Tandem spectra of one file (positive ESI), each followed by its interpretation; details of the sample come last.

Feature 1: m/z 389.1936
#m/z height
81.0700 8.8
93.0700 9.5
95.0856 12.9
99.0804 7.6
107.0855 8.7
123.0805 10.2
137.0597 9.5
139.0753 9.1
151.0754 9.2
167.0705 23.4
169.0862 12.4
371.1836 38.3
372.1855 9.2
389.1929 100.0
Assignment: Best ion formula, uncertain: C20H30NaO6+. Retention 218 s.
Assigned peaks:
  389.1929 C20H30NaO6+ precursor
  371.1836 C20H28NaO5+ (loss of H2O)
  169.0862 C9H13O3+
  167.0705 C9H11O3+
  151.0754 C9H11O2+
  139.0753 C8H11O2+
  137.0597 C8H9O2+
  123.0805 C8H11O+
  107.0855 C8H11+
  99.0804 C6H11O+
  95.0856 C7H11+
  93.0700 C7H9+
  81.0700 C6H9+

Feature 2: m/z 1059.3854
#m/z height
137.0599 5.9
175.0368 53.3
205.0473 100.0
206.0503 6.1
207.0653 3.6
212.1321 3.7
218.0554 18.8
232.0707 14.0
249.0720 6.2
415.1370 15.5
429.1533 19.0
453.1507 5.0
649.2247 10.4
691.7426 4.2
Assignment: Best ion formula, uncertain: C53H64NaO21+. Retention 218 s.
Assigned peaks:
  232.0707 C11H13NaO4+•
  218.0554 C10H11NaO4+•
  205.0473 C9H10NaO4+
  175.0368 C8H8NaO3+
  137.0599 C8H9O2+

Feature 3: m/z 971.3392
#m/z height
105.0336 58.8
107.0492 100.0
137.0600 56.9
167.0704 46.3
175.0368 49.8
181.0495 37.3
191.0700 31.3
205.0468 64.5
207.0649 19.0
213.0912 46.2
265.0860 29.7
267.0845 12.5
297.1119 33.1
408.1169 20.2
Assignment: Likely formula C47H52O21 ([M+NH4]+, ion C47H56NO21+). The selected precursor is its M+1 isotope peak. Retention 219 s.

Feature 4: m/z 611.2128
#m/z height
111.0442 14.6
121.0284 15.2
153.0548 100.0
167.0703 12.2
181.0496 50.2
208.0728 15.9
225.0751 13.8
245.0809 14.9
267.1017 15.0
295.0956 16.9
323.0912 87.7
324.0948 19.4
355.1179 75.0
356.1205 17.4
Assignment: Likely formula C32H34O12 ([M+H]+, ion C32H35O12+). Retention 219 s.
Chance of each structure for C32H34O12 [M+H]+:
  COc1cc(C(=O)C(CO)Oc2c(OC)cc(C3Oc4c(OC)cc(C=CC=O)cc4C3CO)cc2OC)cc(OC)c1O (in silico) 0.12
  not listed 0.88
Assigned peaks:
  355.1179 C20H19O6+
  323.0912 C19H15O5+
  295.0956 C18H15O4+
  267.1017 C17H15O3+
  245.0809 C14H13O4+
  225.0751 C11H13O5+
  208.0728 C11H12O4+•
  181.0496 C9H9O4+
  167.0703 C9H11O3+
  153.0548 C8H9O3+
  121.0284 C7H5O2+
  111.0442 C6H7O2+

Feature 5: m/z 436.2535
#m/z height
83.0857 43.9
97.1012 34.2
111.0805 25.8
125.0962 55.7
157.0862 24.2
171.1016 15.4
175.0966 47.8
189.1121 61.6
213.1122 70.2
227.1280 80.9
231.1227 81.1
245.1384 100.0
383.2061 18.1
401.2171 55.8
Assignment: Best ion formula, uncertain: C20H38NO9+. Retention 220 s.
Assigned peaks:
  401.2171 C20H33O8+ (loss of H2O + NH3)
  383.2061 C20H31O7+ (loss of 2 H2O + NH3)
  245.1384 C12H21O5+
  231.1227 C11H19O5+
  227.1280 C12H19O4+
  213.1122 C11H17O4+
  189.1121 C9H17O4+
  175.0966 C8H15O4+
  171.1016 C9H15O3+
  157.0862 C8H13O3+
  125.0962 C8H13O+
  111.0805 C7H11O+
  97.1012 C7H13+
  83.0857 C6H11+

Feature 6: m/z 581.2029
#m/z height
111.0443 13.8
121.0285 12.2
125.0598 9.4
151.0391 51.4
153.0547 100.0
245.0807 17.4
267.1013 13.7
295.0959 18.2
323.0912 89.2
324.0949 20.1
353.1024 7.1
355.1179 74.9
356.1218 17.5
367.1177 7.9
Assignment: Best ion formula, uncertain: C31H33O11+. Retention 220 s.
Assigned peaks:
  367.1177 C21H19O6+
  355.1179 C20H19O6+
  353.1024 C20H17O6+
  323.0912 C19H15O5+
  295.0959 C18H15O4+
  267.1013 C17H15O3+
  245.0807 C14H13O4+
  153.0547 C8H9O3+
  151.0391 C8H7O3+
  125.0598 C7H9O2+
  121.0285 C7H5O2+
  111.0443 C6H7O2+

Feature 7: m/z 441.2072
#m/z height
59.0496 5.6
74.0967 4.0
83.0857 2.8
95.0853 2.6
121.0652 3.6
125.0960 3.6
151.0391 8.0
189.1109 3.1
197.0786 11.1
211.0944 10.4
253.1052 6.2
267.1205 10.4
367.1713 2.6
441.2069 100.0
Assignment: Best ion formula, uncertain: C20H34NaO9+. Retention 222 s.
Assigned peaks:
  441.2069 C20H34NaO9+ precursor
  367.1713 C17H28NaO7+ (loss of C3H6O2)
  267.1205 C12H20NaO5+
  253.1052 C11H18NaO5+
  211.0944 C9H16NaO4+
  197.0786 C8H14NaO4+
  151.0391 C8H7O3+
  125.0960 C8H13O+
  121.0652 C8H9O+
  95.0853 C7H11+
  83.0857 C6H11+
  59.0496 C3H7O+

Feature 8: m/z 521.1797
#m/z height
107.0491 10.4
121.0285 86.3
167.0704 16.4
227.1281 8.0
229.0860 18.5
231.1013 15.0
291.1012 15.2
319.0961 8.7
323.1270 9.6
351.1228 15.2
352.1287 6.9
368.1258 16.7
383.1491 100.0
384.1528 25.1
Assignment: Likely formula C29H28O9 ([M+H]+, ion C29H29O9+). Retention 222 s.
Assigned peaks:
  383.1491 C22H23O6+
  368.1258 C21H20O6+•
  351.1228 C21H19O5+
  323.1270 C20H19O4+
  319.0961 C20H15O4+
  291.1012 C19H15O3+
  231.1013 C14H15O3+
  229.0860 C14H13O3+
  227.1281 C12H19O4+
  167.0704 C9H11O3+
  121.0285 C7H5O2+
  107.0491 C7H7O+

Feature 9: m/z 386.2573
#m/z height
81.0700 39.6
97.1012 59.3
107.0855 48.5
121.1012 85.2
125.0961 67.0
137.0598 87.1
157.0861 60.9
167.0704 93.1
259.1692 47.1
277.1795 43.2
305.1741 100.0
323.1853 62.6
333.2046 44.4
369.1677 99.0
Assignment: Low-mass fragments fit 157.0861 C8H13O3+, 121.1012 C9H13+, 107.0855 C8H11+, 97.1012 C7H13+, 81.0700 C6H9+. Retention 223 s.

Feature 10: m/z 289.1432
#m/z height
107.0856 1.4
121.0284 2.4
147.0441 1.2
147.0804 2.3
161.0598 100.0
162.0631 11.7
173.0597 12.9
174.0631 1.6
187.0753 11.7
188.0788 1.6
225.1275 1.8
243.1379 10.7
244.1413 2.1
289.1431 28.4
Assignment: [M+H]+ of C17H20O4; best candidate, uncertain: CC1(C(=O)O)CCCC2(C)c3ccc(O)cc3C(=O)CC12. Likely class: Prenol lipids. Retention 223 s.
Chance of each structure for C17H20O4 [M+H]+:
  CC1(C(=O)O)CCCC2(C)c3ccc(O)cc3C(=O)CC12 0.66
  CC1(C(=O)O)CCCC2(C)c3cc(O)ccc3C(=O)CC12 (in silico) 0.03
  not listed 0.31
Assigned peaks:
  289.1431 C17H21O4+ precursor
  243.1379 C16H19O2+ (loss of CH2O2)
  187.0753 C12H11O2+
  173.0597 C11H9O2+
  161.0598 C10H9O2+

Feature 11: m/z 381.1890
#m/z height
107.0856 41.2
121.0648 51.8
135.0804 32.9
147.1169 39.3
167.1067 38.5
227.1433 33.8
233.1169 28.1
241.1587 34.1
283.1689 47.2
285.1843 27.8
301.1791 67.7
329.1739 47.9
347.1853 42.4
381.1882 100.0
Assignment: Candidate ion formulas, none certain: C20H29O7+ (100% of fragment height). The first would be C20H28O7 as [M+H]+. Under C20H29O7+: main product ions: 301.1791 C19H25O3+, 285.1843 C19H25O2+, 283.1689 C19H23O2+, 241.1587 C17H21O+, 233.1169 C14H17O3+, 227.1433 C16H19O+, 167.1067 C10H15O2+, 147.1169 C11H15+, 135.0804 C9H11O+, 121.0648 C8H9O+, 107.0856 C8H11+. Retention 223 s.

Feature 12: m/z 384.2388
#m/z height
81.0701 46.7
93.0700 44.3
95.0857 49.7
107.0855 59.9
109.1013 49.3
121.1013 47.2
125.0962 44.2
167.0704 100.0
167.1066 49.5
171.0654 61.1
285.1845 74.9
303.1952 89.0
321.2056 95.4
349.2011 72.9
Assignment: Best ion formula, uncertain: C20H34NO6+. Retention 223 s.
Assigned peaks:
  349.2011 C20H29O5+ (loss of H2O + NH3)
  321.2056 C19H29O4+ (loss of CH5NO2)
  303.1952 C19H27O3+ (loss of CH7NO3)
  285.1845 C19H25O2+ (loss of CH9NO4)
  171.0654 C8H11O4+
  167.1066 C10H15O2+
  167.0704 C9H11O3+
  125.0962 C8H13O+
  121.1013 C9H13+
  109.1013 C8H13+
  107.0855 C8H11+
  95.0857 C7H11+
  93.0700 C7H9+
  81.0701 C6H9+

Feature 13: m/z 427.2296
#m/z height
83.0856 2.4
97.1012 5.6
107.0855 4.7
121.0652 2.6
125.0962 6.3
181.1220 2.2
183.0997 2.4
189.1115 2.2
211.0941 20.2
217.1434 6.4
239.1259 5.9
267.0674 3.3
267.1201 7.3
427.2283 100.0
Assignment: Best ion formula, uncertain: C20H36NaO8+. Retention 225 s.
Assigned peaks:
  427.2283 C20H36NaO8+ precursor
  267.1201 C12H20NaO5+
  239.1259 C11H20NaO4+
  217.1434 C11H21O4+
  211.0941 C9H16NaO4+
  189.1115 C9H17O4+
  183.0997 C8H16NaO3+
  181.1220 C11H17O2+
  125.0962 C8H13O+
  121.0652 C8H9O+
  107.0855 C8H11+
  97.1012 C7H13+
  83.0856 C6H11+

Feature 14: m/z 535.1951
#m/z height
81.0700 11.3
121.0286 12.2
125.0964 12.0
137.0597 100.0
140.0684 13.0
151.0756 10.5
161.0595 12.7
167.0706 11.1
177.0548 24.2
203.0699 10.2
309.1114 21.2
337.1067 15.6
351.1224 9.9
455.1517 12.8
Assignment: Likely formula C30H30O9 ([M+H]+, ion C30H31O9+). Retention 225 s.
Chance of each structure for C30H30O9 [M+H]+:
  COC(=O)C=Cc1ccc(OC(CO)C(Oc2ccc(C=CC(=O)OC)cc2)c2ccc(O)c(OC)c2)cc1 0.15
  not listed 0.85
Assigned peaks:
  351.1224 C21H19O5+
  337.1067 C20H17O5+
  309.1114 C19H17O4+
  203.0699 C12H11O3+
  177.0548 C10H9O3+
  167.0706 C9H11O3+
  161.0595 C10H9O2+
  151.0756 C9H11O2+
  137.0597 C8H9O2+
  125.0964 C8H13O+
  121.0286 C7H5O2+
  81.0700 C6H9+

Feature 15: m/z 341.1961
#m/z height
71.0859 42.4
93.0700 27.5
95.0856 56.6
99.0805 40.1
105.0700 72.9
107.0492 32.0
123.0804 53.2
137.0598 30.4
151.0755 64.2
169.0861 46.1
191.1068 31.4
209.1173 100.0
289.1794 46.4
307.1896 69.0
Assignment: Likely formula C18H28O6 ([M+H]+, ion C18H29O6+). Retention 225 s.
Assigned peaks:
  209.1173 C12H17O3+
  191.1068 C12H15O2+
  169.0861 C9H13O3+
  151.0755 C9H11O2+
  137.0598 C8H9O2+
  123.0804 C8H11O+
  107.0492 C7H7O+
  105.0700 C8H9+
  99.0805 C6H11O+
  95.0856 C7H11+
  93.0700 C7H9+
  71.0859 C5H11+

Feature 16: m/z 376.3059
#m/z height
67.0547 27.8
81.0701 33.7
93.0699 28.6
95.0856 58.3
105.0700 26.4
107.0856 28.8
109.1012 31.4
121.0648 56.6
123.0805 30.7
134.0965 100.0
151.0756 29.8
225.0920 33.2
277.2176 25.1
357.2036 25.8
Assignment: Best ion formula, uncertain: C20H42NO5+. This scan alone may not settle the call. Retention 226 s.
Assigned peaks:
  277.2176 C18H29O2+ (loss of C2H13NO3)
  151.0756 C9H11O2+
  123.0805 C8H11O+
  121.0648 C8H9O+
  109.1012 C8H13+
  107.0856 C8H11+
  105.0700 C8H9+
  95.0856 C7H11+
  93.0699 C7H9+
  81.0701 C6H9+
  67.0547 C5H7+

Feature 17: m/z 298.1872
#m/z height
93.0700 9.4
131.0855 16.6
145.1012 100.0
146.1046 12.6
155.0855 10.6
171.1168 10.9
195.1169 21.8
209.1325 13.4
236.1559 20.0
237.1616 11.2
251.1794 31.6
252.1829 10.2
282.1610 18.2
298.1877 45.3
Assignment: Best ion formula, uncertain: C20H25O2+. The selected precursor is its M+1 isotope peak. Retention 226 s.

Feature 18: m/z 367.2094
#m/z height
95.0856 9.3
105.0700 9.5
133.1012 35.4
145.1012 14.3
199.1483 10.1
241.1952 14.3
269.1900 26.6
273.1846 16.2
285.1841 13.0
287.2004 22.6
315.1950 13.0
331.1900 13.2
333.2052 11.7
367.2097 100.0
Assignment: Composition C20H31O6+; not identified further. This scan alone may not settle the call. Retention 226 s.
Assigned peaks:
  367.2097 C20H31O6+ precursor
  331.1900 C20H27O4+ (loss of 2 H2O)
  287.2004 C19H27O2+ (loss of CH4O4)
  285.1841 C19H25O2+ (loss of CH6O4)
  273.1846 C18H25O2+ (loss of C2H6O4)
  269.1900 C19H25O+ (loss of CH6O5)
  241.1952 C18H25+
  199.1483 C15H19+
  145.1012 C11H13+
  133.1012 C10H13+
  105.0700 C8H9+
  95.0856 C7H11+

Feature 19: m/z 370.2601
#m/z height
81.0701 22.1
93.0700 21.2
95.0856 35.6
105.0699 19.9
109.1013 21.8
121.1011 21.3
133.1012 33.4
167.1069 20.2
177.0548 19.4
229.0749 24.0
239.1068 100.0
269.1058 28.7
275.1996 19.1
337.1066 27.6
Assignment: Best ion formula, uncertain: C20H36NO5+. This scan alone may not settle the call. Retention 227 s.
Assigned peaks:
  275.1996 C18H27O2+ (loss of C2H9NO3)
  177.0548 C10H9O3+
  167.1069 C10H15O2+
  133.1012 C10H13+
  121.1011 C9H13+
  109.1013 C8H13+
  105.0699 C8H9+
  95.0856 C7H11+
  93.0700 C7H9+
  81.0701 C6H9+

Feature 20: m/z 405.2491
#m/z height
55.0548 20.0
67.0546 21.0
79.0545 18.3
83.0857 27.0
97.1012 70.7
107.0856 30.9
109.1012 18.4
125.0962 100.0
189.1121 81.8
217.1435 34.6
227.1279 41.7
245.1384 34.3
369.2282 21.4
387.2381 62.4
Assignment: Best ion formula, uncertain: C20H37O8+. Retention 227 s.
Assigned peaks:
  387.2381 C20H35O7+ (loss of H2O)
  369.2282 C20H33O6+ (loss of 2 H2O)
  245.1384 C12H21O5+
  227.1279 C12H19O4+
  217.1435 C11H21O4+
  189.1121 C9H17O4+
  125.0962 C8H13O+
  109.1012 C8H13+
  107.0856 C8H11+
  97.1012 C7H13+
  83.0857 C6H11+
  79.0545 C6H7+
  67.0546 C5H7+
  55.0548 C4H7+

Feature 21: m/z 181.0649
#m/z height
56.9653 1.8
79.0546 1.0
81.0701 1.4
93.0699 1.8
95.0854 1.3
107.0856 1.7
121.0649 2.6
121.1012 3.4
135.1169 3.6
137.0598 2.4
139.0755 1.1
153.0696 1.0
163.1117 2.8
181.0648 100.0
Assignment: Best ion formula, uncertain: C13H9O+. The call may need more than this one scan. Retention 228 s.

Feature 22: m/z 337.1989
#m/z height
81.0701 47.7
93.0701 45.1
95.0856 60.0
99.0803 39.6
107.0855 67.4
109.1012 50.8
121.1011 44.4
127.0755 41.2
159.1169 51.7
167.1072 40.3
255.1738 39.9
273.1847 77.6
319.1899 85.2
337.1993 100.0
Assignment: Likely formula C19H28O5 ([M+H]+, ion C19H29O5+). This scan alone may not settle the call. Retention 228 s.
Assigned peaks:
  337.1993 C19H29O5+ precursor
  319.1899 C19H27O4+ (loss of H2O)
  273.1847 C18H25O2+ (loss of CH2O2 + H2O)
  255.1738 C18H23O+ (loss of CH6O4)
  167.1072 C10H15O2+
  159.1169 C12H15+
  127.0755 C7H11O2+
  121.1011 C9H13+
  109.1012 C8H13+
  107.0855 C8H11+
  99.0803 C6H11O+
  95.0856 C7H11+
  93.0701 C7H9+
  81.0701 C6H9+

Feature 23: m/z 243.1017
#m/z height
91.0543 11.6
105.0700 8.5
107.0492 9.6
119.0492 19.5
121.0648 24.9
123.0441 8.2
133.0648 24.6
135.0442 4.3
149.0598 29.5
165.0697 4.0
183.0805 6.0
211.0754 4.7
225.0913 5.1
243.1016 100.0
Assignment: [M+H]+ of C15H14O3; probably Pinostilbene, COc1cc(O)cc(C=Cc2ccc(O)cc2)c1 or a near isomer. Likely class: Stilbenes. Retention 229 s.
Chance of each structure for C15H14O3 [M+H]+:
  Pinostilbene, COc1cc(O)cc(C=Cc2ccc(O)cc2)c1 0.37
  3-[2-(2-hydroxyphenyl)ethenyl]-5-methoxyphenol, COc1cc(O)cc(C=Cc2ccccc2O)c1 0.11
  Desoxyrhapontigenin, COc1ccc(C=Cc2cc(O)cc(O)c2)cc1 0.05
  3-[(E)-2-(3-hydroxyphenyl)ethenyl]-5-methoxyphenol, COc1cc(O)cc(C=Cc2cccc(O)c2)c1 0.03
  not listed 0.44
Assigned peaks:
  243.1016 C15H15O3+ precursor
  225.0913 C15H13O2+ (loss of H2O)
  211.0754 C14H11O2+ (loss of CH4O)
  183.0805 C13H11O+ (loss of C2H4O2)
  165.0697 C13H9+ (loss of C2H6O3)
  149.0598 C9H9O2+ (loss of C6H6O)
  135.0442 C8H7O2+
  133.0648 C9H9O+
  123.0441 C7H7O2+
  121.0648 C8H9O+
  119.0492 C8H7O+
  107.0492 C7H7O+
  105.0700 C8H9+
  91.0543 C7H7+

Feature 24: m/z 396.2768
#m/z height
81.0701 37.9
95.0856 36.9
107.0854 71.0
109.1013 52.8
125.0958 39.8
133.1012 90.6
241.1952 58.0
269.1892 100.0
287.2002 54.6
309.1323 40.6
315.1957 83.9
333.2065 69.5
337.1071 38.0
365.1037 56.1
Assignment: Low-mass fragments fit 133.1012 C10H13+, 109.1013 C8H13+, 107.0854 C8H11+, 95.0856 C7H11+, 81.0701 C6H9+. Retention 229 s.

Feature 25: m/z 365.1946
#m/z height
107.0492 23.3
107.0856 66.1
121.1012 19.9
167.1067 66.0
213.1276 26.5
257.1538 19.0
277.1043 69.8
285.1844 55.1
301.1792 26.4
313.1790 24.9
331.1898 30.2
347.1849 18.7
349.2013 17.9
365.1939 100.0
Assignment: Composition C20H29O6+; not identified further. Retention 232 s.
Assigned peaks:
  365.1939 C20H29O6+ precursor
  347.1849 C20H27O5+ (loss of H2O)
  301.1792 C19H25O3+ (loss of CH2O2 + H2O)
  285.1844 C19H25O2+ (loss of CH4O4)
  257.1538 C17H21O2+
  213.1276 C15H17O+
  167.1067 C10H15O2+
  121.1012 C9H13+
  107.0856 C8H11+
  107.0492 C7H7O+

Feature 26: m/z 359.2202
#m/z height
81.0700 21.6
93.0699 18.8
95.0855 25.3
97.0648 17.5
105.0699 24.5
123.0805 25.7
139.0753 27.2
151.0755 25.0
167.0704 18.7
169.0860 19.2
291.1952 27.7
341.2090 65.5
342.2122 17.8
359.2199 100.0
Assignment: Best ion formula, uncertain: C20H32NaO4+. This scan alone may not settle the call. Retention 232 s.
Assigned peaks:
  359.2199 C20H32NaO4+ precursor
  341.2090 C20H30NaO3+ (loss of H2O)
  291.1952 C18H27O3+ (loss of C2H5NaO)
  169.0860 C9H13O3+
  167.0704 C9H11O3+
  151.0755 C9H11O2+
  139.0753 C8H11O2+
  123.0805 C8H11O+
  105.0699 C8H9+
  97.0648 C6H9O+
  95.0855 C7H11+
  93.0699 C7H9+
  81.0700 C6H9+

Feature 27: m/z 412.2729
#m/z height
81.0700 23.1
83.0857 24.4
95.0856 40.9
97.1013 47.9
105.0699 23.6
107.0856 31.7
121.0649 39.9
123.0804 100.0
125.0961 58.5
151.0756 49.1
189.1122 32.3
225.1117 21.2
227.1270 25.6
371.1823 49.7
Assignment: Low-mass fragments fit 121.0649 C8H9O+, 107.0856 C8H11+, 105.0699 C8H9+, 97.1013 C7H13+, 95.0856 C7H11+, 83.0857 C6H11+, 81.0700 C6H9+. Retention 232 s.

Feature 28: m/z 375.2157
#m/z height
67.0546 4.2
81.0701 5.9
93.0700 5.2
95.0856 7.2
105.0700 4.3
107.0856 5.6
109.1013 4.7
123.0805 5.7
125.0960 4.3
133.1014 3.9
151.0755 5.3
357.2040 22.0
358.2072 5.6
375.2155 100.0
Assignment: Best ion formula, uncertain: C20H32NaO5+. This scan alone may not settle the call. Retention 233 s.
Chance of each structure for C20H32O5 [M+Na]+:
  Prostaglandin H2, CCCCCC(O)C=CC1C2CC(OO2)C1CC=CCCCC(=O)O 0.07
  Thromboxane A2, CCCCCC(O)C=CC1OC2CC(O2)C1CC=CCCCC(=O)O 0.05
  not listed 0.88
Assigned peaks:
  375.2155 C20H32NaO5+ precursor
  357.2040 C20H30NaO4+ (loss of H2O)
  151.0755 C9H11O2+
  133.1014 C10H13+
  125.0960 C8H13O+
  123.0805 C8H11O+
  109.1013 C8H13+
  107.0856 C8H11+
  105.0700 C8H9+
  95.0856 C7H11+
  93.0700 C7H9+
  81.0701 C6H9+
  67.0546 C5H7+

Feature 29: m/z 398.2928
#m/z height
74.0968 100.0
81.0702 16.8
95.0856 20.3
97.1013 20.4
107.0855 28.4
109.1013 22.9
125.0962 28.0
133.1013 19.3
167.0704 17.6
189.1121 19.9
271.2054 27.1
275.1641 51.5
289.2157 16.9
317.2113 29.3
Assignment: Low-mass fragments fit 133.1013 C10H13+, 125.0962 C8H13O+, 109.1013 C8H13+, 107.0855 C8H11+, 97.1013 C7H13+, 95.0856 C7H11+, 81.0702 C6H9+, 74.0968 C4H12N+. Retention 233 s.

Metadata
Species: Mus musculus
MS platform: Q Exactive
Preparation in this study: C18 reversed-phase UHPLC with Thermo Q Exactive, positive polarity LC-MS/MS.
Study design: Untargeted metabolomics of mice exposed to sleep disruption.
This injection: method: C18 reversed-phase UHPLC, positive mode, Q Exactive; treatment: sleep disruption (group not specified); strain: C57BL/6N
Dataset: ONR MouseStudy
